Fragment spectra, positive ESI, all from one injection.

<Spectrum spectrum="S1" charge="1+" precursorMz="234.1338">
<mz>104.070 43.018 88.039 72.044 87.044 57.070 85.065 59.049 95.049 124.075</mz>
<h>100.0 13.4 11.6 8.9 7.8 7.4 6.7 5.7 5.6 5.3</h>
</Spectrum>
Tentatively Methyl pantothenate, COC(=O)CCNC(=O)C(O)C(C)(C)CO (C10H19NO5, [M+H]+). Observed at 379 s. Energy setting: 35.
Fragment ions: 43.018: C2H3O+; 57.070: C4H9+; 59.049: C3H7O+; 72.044: C3H6NO+; 85.065: C5H9O+; 87.044: C4H7O2+; 88.039: C3H6NO2+; 95.049: C6H7O+; 104.070: C4H10NO2+; 124.075: C7H10NO+
Chance of each structure for C10H19NO5 [M+H]+: Methyl pantothenate, COC(=O)CCNC(=O)C(O)C(C)(C)CO (0.62); not listed (0.38)

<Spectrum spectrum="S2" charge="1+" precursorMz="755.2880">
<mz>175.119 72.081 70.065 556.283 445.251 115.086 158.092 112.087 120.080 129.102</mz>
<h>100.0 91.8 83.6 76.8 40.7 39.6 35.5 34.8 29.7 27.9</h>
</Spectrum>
Small ions: 158.092 C6H12N3O2+, 129.102 C6H13N2O+, 120.080 C8H10N+, 115.086 C5H11N2O+, 112.087 C5H10N3+, 72.081 C4H10N+, 70.065 C4H8N+. Possible markers: 120.080 (phenylalanine immonium), 70.065 (proline immonium). Formula: undetermined. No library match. The spectrum may be mixed. Observed at 385 s. Energy setting: 35.

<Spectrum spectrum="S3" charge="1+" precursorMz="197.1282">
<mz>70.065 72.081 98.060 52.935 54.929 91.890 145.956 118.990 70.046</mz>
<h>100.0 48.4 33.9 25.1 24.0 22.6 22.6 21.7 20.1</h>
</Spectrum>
Tentative composition C10H17N2O2+. Likely class: Carboxylic acids and derivatives. Observed at 378 s. Energy setting: 35.
Fragment ions: 70.065: C4H8N+; 72.081: C4H10N+; 98.060: C5H8NO+ (C5H9NO lost)

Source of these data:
Source: Homo sapiens
Instrument: Thermo Orbitrap Fusion Lumos Tribrid
Study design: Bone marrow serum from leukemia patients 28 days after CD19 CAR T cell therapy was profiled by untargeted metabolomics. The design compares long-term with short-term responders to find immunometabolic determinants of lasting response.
Method: reversed-phase positive
Treatment: CD19 CAR T cell therapy
Clinical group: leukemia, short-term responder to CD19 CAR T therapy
Material: bone marrow serum
Time: day 28 after CAR T infusion
Project: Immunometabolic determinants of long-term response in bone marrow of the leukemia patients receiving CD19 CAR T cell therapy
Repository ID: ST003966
